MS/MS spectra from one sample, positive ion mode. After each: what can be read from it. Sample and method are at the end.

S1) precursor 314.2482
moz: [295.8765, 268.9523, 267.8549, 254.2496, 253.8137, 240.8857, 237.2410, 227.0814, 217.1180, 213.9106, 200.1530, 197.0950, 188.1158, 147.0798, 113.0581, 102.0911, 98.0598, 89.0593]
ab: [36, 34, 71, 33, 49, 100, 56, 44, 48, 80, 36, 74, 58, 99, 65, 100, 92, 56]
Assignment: Small ions: 89.0593 C4H9O2+. Retention time: 0.9 min.

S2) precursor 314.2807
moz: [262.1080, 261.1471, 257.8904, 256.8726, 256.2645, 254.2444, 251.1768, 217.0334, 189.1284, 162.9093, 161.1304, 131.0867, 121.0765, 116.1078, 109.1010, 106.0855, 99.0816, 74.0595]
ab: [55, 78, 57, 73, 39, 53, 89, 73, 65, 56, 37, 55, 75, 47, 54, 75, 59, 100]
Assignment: Small ions: 116.1078 C6H14NO+, 109.1010 C8H13+, 106.0855 C4H12NO2+, 74.0595 C3H8NO+. Retention time: 1.0 min.

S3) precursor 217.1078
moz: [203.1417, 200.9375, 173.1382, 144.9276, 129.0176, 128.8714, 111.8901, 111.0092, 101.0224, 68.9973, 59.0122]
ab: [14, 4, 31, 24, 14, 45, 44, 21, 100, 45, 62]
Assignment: Small ions: 101.0224 C4H5O3+, 59.0122 C2H3O2+. Candidate ion formulas, none certain: C10H17O5+ 0.36. Retention time: 1.5 min.

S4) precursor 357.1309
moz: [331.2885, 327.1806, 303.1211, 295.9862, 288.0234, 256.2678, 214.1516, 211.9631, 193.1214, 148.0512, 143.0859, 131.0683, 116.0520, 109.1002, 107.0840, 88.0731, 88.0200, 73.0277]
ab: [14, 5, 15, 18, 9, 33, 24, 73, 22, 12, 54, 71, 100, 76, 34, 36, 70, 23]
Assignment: Composition C15H26KO7+; not identified further. Another ion of the same compound would help confirm this. Much of the strong signal is not assigned to this ion. Retention time: 1.5 min.

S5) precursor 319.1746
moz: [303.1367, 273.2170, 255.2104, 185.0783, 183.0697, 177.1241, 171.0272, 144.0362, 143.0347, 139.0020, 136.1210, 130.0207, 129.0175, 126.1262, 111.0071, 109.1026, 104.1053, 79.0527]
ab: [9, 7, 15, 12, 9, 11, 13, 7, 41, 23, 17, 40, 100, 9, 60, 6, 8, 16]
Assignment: Likely formula C15H26O7 ([M+H]+, ion C15H27O7+). Likely class: Carboxylic acids and derivatives. Confidence 0.86. Retention time: 1.5 min.
Fragment ions: 111.0071 = C5H3O3+; 129.0175 = C5H5O4+; 143.0347 = C6H7O4+
Structure candidates for C15H26O7 [M+H]+, most likely first: tripropyl 2-hydroxypropane-1,2,3-tricarboxylate, CCCOC(=O)CC(O)(CC(=O)OCCC)C(=O)OCCC: 0.19; CCCCOC(=O)CC(O)(CC(=O)OC)C(=O)OCCCC (in silico): 0.04; CCCCCCCCOC(=O)CC(O)(CC(=O)OC)C(=O)O: 0.04; something else: 0.73

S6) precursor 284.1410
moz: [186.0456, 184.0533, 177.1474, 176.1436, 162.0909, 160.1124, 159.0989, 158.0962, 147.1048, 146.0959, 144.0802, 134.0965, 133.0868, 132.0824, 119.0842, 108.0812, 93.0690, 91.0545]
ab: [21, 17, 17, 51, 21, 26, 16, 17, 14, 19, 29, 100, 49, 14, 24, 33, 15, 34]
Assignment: [M+H]+ of C15H22ClNO2; best candidate, uncertain: Metolachlor, CCc1cccc(C)c1N(C(=O)CCl)C(C)COC. Likely class: Benzene and substituted derivatives. Confidence 0.56. Retention time: 1.6 min.
Fragment ions: 91.0545 = C7H7+; 93.0690 = C7H9+; 108.0812 = C7H10N+; 134.0965 = C9H12N+; 144.0802 = C10H10N+; 146.0959 = C10H12N+; 147.1048 = C10H13N+•; 160.1124 = C11H14N+; 162.0909 = C10H12NO+; 176.1436 = C12H18N+; 184.0533 = C9H11ClNO+
Structure candidates for C15H22ClNO2 [M+H]+, most likely first: Metolachlor, CCc1cccc(C)c1N(C(=O)CCl)C(C)COC: 0.56; C=C(OCl)N(c1c(C)cccc1CC)C(C)COC: 0.16; 2-chloro-N-(2,6-diethylphenyl)-N-(1-methoxyethyl)acetamide, CCc1cccc(CC)c1N(C(=O)CCl)C(C)OC: 0.04; CCc1cccc(C)c1N(CC(C)OC)C(=O)CCl: 0.04; something else: 0.20

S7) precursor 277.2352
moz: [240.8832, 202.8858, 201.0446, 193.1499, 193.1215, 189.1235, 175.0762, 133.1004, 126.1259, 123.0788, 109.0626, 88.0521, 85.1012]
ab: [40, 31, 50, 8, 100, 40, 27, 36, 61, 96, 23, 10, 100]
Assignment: Unknown. Retention time: 1.8 min.

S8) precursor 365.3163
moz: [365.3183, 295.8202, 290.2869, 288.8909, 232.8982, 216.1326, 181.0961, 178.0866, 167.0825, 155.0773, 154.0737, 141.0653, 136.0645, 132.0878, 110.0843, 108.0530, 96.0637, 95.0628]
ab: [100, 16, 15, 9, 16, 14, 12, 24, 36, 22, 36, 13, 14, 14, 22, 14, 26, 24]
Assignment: Tentative composition C22H41N2O2+. This scan alone may not settle the call. Retention time: 2.3 min.

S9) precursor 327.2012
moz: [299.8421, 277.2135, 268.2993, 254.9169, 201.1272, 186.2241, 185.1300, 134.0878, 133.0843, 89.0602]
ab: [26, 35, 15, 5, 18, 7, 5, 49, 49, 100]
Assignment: [M+H]+ of C14H30O8; best candidate, uncertain: heptaethylene glycol, OCCOCCOCCOCCOCCOCCOCCO. Much of the strong signal is not assigned to this ion. Retention time: 3.3 min.

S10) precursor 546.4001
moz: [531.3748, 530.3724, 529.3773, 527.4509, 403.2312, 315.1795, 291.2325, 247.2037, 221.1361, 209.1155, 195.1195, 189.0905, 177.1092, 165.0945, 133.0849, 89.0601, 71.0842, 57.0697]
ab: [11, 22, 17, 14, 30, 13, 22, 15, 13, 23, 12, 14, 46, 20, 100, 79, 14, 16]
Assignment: Likely formula C29H52O8 ([M+NH4]+, ion C29H56NO8+). Likely class: Phenol ethers. Confidence 0.85. Retention time: 4.5 min.
Fragment ions: 57.0697 = C4H9+; 189.0905 = C12H13O2+; 291.2325 = C19H31O2+; 315.1795 = C16H27O6+; 403.2312 = C20H35O8+
Structure candidates for C29H52O8 [M+NH4]+, most likely first: CCCCCCCCCc1ccc(OCCOCCOCCOCCOCCOCCOCCO)cc1: 0.45; CC(C)CCCCCCc1ccc(OCCOCCOCCOCCOCCOCCOCCO)cc1: 0.07; something else: 0.48

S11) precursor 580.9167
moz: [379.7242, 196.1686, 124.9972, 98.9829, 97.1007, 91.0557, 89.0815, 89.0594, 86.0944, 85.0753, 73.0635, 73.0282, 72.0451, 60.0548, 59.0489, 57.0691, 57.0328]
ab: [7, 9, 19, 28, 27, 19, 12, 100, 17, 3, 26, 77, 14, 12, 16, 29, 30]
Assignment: Small ions: 97.1007 C7H13+, 89.0594 C4H9O2+, 73.0282 C3H5O2+, 72.0451 C3H6NO+, 59.0489 C3H7O+, 57.0691 C4H9+, 57.0328 C3H5O+. Retention time: 4.6 min.

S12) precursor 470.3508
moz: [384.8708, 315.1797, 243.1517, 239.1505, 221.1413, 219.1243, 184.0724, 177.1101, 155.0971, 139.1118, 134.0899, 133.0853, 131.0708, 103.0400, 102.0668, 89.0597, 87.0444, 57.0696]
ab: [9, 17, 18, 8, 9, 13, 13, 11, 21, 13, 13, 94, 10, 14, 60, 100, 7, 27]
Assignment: Small ions: 139.1118 C9H15O+, 131.0708 C6H11O3+, 89.0597 C4H9O2+, 87.0444 C4H7O2+, 57.0696 C4H9+. Retention time: 4.8 min.

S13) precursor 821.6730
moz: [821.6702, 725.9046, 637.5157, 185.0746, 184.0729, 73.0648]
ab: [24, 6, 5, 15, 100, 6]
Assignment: Tentative composition C45H94N2O8P+. This scan alone may not settle the call. Confidence 0.77. Retention time: 5.6 min.
Fragment ions: 73.0648 = C4H9O+; 184.0729 = C5H15NO4P+; 637.5157 = C35H74O7P+; 821.6702 = C45H94N2O8P+ precursor

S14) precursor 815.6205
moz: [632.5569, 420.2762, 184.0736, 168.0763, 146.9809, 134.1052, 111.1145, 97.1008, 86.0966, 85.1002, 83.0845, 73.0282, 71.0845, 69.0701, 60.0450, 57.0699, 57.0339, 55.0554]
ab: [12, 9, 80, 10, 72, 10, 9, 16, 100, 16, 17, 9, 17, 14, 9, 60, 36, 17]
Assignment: Tentative composition C43H89N2NaO8P+. Another ion of the same compound would help confirm this. Confidence 0.67. Retention time: 6.5 min.
Fragment ions: 57.0339 = C3H5O+; 57.0699 = C4H9+; 60.0450 = C2H6NO+; 69.0701 = C5H9+; 71.0845 = C5H11+; 73.0282 = C3H5O2+; 83.0845 = C6H11+; 85.1002 = C6H13+; 86.0966 = C5H12N+; 97.1008 = C7H13+; 632.5569 = C38H75NNaO4+

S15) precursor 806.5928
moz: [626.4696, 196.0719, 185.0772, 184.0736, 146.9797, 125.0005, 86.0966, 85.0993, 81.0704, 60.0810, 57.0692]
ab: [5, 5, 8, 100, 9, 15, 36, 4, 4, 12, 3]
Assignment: A weak lead: PC 35:1;O2, C43H84NO10P, [M+H]+. Confidence 0.55. Retention time: 6.7 min.
Fragment ions: 60.0810 = C3H10N+; 86.0966 = C5H12N+; 125.0005 = C2H6O4P+; 184.0736 = C5H15NO4P+

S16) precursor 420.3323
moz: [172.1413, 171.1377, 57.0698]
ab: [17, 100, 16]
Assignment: Likely Triethylene glycol bis(2-ethylhexanoate), CCCCC(CC)C(=O)OCCOCCOCCOC(=O)C(CC)CCCC (C22H42O6, [M+NH4]+). Confidence 0.86. Retention time: 6.7 min.
Fragment ions: 57.0698 = C4H9+; 171.1377 = C10H19O2+
Structure candidates for C22H42O6 [M+NH4]+, most likely first: Triethylene glycol bis(2-ethylhexanoate), CCCCC(CC)C(=O)OCCOCCOCCOC(=O)C(CC)CCCC: 0.86; something else: 0.14

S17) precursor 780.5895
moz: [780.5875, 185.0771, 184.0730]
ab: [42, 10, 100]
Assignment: Composition C45H83NO7P+; not identified further. Likely class: Glycerophospholipids. This scan alone may not settle the call. Confidence 0.97. Retention time: 7.0 min.
Fragment ions: 184.0730 = C5H15NO4P+; 780.5875 = C45H83NO7P+ precursor

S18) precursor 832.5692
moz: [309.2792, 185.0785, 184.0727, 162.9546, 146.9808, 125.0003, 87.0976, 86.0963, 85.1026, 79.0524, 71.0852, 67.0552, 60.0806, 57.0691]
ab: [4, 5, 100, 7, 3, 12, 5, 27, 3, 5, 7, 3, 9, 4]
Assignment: Tentative composition C44H83NO11P+. Likely class: Glycerophospholipids. Confidence 0.72. Retention time: 9.5 min.
Fragment ions: 57.0691 = C4H9+; 60.0806 = C3H10N+; 71.0852 = C5H11+; 86.0963 = C5H12N+; 125.0003 = C2H6O4P+; 184.0727 = C5H15NO4P+
Structure candidates for C44H82NO11P [M+H]+, most likely first: p-isopgf2-pc, CCCCCCCCCCCCCCCC(=O)OCC(COP(=O)([O-])OCC[N+](C)(C)C)OC(=O)CCCC=CCC1C(O)CC(O)C1C=CC(O)CCCCC: 0.10; CCCCCCCCCCCCCCCC(=O)OC(COC(=O)CCCCCCC1C(O)CC(=O)C1C=CC(O)CCCCC)COP(=O)([O-])OCC[N+](C)(C)C: 0.03; something else: 0.87

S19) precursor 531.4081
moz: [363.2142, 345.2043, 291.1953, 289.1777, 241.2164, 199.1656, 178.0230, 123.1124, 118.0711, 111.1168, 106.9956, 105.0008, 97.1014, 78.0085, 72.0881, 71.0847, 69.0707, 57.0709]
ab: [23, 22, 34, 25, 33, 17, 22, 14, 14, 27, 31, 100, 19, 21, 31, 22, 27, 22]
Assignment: Tentatively CCCCCCCCCCCCOC(=O)CCSCCC(=O)OCCCCCCC(O)CCCCC or a related isomer (C30H58O5S, [M+H]+). Confidence 0.69. Retention time: 10.2 min.
Fragment ions: 69.0707 = C5H9+; 71.0847 = C5H11+; 97.1014 = C7H13+; 105.0008 = C3H5O2S+; 111.1168 = C8H15+; 241.2164 = C15H29O2+; 291.1953 = C18H27O3+
Structure candidates for C30H58O5S [M+H]+, most likely first: Didodecyl 3,3'-sulphinylbispropionate, CCCCCCCCCCCCOC(=O)CC[S+]([O-])CCC(=O)OCCCCCCCCCCCC: 0.30; CCCCCCCCCCCCOC(=O)CCSCCC(=O)OCCCCCCC(O)CCCCC: 0.23; something else: 0.47

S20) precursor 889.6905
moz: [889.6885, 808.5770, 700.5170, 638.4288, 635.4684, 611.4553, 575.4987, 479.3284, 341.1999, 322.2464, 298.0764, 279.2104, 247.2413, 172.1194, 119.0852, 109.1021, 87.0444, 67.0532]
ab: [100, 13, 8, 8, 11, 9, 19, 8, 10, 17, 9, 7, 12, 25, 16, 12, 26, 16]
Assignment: Small ions: 119.0852 C9H11+, 87.0444 C4H7O2+. Retention time: 13.1 min.

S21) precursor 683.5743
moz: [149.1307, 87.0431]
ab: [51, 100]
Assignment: Likely formula C43H80O3 ([M+K]+, ion C43H80KO3+). Another ion of the same compound would help confirm this. Confidence 0.78. Retention time: 13.4 min.
Fragment ions: 87.0431 = C4H7O2+

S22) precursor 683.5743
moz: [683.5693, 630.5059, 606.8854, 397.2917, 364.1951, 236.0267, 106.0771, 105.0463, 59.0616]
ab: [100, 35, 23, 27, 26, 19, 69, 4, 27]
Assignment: Tentative composition C43H80KO3+. Another ion of the same compound would help confirm this. Retention time: 13.5 min.

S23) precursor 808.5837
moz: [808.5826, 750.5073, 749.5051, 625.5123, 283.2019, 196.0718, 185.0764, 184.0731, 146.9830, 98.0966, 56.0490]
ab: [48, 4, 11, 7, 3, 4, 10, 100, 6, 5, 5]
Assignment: Tentative composition C44H84NNaO8P+. Likely class: Glycerophospholipids. This scan alone may not settle the call. Confidence 0.69. Retention time: 14.3 min.
Fragment ions: 56.0490 = C3H6N+; 98.0966 = C6H12N+; 749.5051 = C41H75NaO8P+; 808.5826 = C44H84NNaO8P+ precursor

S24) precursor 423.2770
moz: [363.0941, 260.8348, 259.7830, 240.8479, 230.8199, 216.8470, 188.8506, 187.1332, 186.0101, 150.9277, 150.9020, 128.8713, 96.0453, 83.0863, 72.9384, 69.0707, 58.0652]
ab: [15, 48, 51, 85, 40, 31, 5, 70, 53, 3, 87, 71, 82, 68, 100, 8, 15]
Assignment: Small ions: 83.0863 C6H11+, 69.0707 C5H9+, 58.0652 C3H8N+. Retention time: 15.1 min.

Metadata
Organism or sample type: Tunicata
Acquired on: 6545 Q-TOF LC/MS
Preparation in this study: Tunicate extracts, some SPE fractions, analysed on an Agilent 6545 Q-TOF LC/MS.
Material: tunicate
Method: Agilent 6545 Q-TOF LC/MS
Title: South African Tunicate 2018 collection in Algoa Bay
